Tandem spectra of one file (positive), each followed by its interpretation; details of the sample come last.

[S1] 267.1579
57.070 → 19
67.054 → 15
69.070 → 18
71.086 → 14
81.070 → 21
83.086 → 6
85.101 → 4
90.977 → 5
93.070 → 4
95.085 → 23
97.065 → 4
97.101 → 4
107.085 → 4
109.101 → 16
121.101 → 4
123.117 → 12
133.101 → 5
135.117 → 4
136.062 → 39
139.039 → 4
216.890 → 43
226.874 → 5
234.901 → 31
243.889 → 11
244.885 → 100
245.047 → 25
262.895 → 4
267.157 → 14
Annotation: Best ion formula, uncertain: C15H23O4+. The call may need more than this one scan. Much of the strong signal is not assigned to this ion. RT = 1.1 min

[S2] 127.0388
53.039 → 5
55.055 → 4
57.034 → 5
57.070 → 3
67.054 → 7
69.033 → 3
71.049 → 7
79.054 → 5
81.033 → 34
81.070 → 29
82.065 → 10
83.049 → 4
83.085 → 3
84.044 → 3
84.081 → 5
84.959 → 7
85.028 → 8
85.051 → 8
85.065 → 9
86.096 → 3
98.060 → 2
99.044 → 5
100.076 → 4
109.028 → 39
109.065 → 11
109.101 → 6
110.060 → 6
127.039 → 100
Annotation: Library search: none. No confident formula. Precursor loses H2O to 109.028, CO to 99.044, C2H2O to 85.028, CH2O2 to 81.033. Fragments with one fitting formula: 109.028 C6H5O2+, 99.044 C5H7O2+, 85.028 C4H5O2+, 81.033 C5H5O+, 79.054 C6H7+, 71.049 C4H7O+, 67.054 C5H7+, 53.039 C4H5+. RT = 1.0 min

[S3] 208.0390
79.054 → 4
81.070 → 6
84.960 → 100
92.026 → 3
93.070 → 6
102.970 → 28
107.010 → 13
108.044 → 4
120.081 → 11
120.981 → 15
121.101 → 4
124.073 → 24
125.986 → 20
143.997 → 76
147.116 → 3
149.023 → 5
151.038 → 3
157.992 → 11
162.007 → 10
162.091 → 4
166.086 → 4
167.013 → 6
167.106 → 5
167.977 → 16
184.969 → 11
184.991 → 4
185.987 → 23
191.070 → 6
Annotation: Reads as calcium adduct ion (CaC7H10N3O2+). Confidence 0.63. RT = 1.2 min

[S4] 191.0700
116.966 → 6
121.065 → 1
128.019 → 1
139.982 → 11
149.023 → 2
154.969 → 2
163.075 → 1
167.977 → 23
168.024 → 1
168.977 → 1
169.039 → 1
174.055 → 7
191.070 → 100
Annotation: Best ion formula, uncertain: C11H11O3+. A better scan would help confirm this. RT = 1.1 min

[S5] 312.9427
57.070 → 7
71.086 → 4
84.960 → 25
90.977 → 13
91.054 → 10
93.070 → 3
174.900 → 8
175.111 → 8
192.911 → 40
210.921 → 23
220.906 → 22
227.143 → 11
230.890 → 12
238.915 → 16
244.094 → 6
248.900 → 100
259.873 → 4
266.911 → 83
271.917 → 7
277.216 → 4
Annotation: Reads as inorganic or metal-containing ion. Confidence 0.80. RT = 1.1 min

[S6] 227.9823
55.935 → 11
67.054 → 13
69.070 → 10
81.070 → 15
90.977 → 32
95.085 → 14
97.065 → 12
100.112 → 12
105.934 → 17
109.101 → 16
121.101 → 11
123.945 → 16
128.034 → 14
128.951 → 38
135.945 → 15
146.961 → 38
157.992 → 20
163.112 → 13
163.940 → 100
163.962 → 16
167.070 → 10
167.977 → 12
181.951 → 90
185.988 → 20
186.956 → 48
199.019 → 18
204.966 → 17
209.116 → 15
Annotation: Reads as inorganic or metal-containing ion. Confidence 0.80. RT = 1.2 min

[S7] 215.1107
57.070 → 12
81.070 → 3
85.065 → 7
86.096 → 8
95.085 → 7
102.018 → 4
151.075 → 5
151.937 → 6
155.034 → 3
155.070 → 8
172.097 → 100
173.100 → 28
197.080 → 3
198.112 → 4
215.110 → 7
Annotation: Composition C10H16NO4+; not identified further. What was isolated is the M+1 isotope of that ion. Confidence 0.95. RT = 1.0 min

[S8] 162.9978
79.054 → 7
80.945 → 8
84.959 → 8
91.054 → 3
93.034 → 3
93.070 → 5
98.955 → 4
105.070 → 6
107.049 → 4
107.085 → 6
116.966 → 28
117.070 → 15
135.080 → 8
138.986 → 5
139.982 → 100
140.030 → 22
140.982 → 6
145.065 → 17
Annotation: Reads as inorganic or metal-containing ion. A better scan would help confirm this. Confidence 0.78. RT = 1.2 min

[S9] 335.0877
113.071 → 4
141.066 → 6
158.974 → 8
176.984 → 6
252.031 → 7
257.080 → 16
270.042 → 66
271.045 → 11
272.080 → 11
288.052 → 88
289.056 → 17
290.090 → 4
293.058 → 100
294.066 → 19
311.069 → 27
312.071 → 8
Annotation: Reads as calcium adduct ion (CaC11H21NO8+). Confidence 0.54. RT = 1.1 min

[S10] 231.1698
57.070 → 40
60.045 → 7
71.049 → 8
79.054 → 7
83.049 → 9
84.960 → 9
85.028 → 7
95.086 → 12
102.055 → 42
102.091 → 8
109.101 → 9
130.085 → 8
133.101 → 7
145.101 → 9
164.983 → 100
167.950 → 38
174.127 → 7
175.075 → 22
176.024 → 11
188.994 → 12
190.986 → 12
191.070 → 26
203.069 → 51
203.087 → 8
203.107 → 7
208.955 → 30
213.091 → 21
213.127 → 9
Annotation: Composition C11H23N2O3+; not identified further. A better scan would help confirm this. RT = 1.0 min

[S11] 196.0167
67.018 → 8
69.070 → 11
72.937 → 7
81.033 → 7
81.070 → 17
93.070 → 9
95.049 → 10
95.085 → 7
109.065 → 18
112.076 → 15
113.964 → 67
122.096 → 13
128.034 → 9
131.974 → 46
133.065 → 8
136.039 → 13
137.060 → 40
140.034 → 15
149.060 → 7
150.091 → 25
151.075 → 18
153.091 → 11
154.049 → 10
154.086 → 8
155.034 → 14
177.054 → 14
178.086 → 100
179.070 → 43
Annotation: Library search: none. No confident formula. Fragments with one fitting formula: 95.049 C6H7O+, 81.033 C5H5O+, 67.018 C4H3O+. RT = 1.1 min

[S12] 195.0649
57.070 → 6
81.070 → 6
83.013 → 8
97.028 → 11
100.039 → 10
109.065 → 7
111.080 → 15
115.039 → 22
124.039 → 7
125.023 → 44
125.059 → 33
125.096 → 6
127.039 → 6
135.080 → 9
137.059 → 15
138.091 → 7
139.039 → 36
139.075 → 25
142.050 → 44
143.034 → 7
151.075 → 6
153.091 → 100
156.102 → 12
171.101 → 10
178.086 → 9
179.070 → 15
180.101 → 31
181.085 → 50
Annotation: C10H11O4+; most likely C10H10O4 as [M+H]+. No structure assigned. Much of the strong signal is not assigned to this ion. RT = 1.1 min

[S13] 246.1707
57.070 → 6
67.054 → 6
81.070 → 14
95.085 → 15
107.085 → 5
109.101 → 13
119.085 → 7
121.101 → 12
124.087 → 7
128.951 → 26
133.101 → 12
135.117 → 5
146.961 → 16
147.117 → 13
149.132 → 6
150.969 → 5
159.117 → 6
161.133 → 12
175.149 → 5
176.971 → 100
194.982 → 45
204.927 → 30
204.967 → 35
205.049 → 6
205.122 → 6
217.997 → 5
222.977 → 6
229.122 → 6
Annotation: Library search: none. No confident formula. Fragments with one fitting formula: 124.087 C6H10N3+, 109.101 C8H13+, 95.085 C7H11+, 81.070 C6H9+, 67.054 C5H7+, 57.070 C4H9+. RT = 0.9 min

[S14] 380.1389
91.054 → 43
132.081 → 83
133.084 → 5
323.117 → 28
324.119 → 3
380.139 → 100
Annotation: Likely Benzomalvin B, CN1C(=O)c2ccccc2-n2c(nc3ccccc3c2=O)C1=Cc1ccccc1 (C24H17N3O2, [M+H]+). Class: Pyrimidodiazepines. Confidence 0.72. RT = 1.1 min.
Structure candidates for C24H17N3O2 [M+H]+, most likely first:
  Benzomalvin B, CN1C(=O)c2ccccc2-n2c(nc3ccccc3c2=O)C1=Cc1ccccc1 (0.72)
  other (0.28)

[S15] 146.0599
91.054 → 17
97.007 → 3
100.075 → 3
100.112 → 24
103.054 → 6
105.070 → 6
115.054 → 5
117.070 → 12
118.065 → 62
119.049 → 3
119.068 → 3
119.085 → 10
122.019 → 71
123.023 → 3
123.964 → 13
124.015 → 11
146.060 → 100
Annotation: Best ion formula, uncertain: C9H8NO+. RT = 0.9 min

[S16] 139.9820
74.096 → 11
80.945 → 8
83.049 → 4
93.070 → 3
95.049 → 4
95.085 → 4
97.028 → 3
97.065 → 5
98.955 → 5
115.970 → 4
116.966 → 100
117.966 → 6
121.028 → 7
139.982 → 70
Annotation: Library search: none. No confident formula. RT = 0.9 min

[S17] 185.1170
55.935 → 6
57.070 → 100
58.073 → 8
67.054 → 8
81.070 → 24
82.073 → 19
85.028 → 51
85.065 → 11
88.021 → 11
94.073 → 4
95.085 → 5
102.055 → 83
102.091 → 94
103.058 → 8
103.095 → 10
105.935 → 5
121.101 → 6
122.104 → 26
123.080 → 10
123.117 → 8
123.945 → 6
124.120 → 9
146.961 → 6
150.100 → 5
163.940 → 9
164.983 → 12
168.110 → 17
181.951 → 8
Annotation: C10H17O3+; most likely C10H16O3 as [M+H]+. No structure assigned. Much of the strong signal is not assigned to this ion. RT = 1.1 min

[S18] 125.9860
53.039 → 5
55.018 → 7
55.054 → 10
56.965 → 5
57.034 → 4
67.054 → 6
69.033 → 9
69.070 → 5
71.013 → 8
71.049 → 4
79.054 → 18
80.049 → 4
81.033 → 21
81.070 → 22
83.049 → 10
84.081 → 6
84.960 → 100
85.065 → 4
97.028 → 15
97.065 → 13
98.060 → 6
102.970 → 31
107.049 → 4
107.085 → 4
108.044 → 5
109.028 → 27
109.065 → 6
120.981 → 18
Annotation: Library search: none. No confident formula. RT = 1.2 min

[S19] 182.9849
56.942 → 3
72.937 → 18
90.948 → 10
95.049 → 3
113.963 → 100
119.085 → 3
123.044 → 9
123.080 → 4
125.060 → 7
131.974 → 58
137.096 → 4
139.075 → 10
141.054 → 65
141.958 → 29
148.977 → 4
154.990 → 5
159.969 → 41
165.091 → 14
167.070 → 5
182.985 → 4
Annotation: Reads as iron adduct ion (FeC5H7N2O2+). Confidence 0.80. RT = 0.9 min

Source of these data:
Instrument: Q Exactive
This injection: material: altertoxin II; extract: ethyl acetate; run type: standard; method: C18 reverse phase, positive ESI, Q Exactive
Title: Chemical and Genetic Fungal Diversity
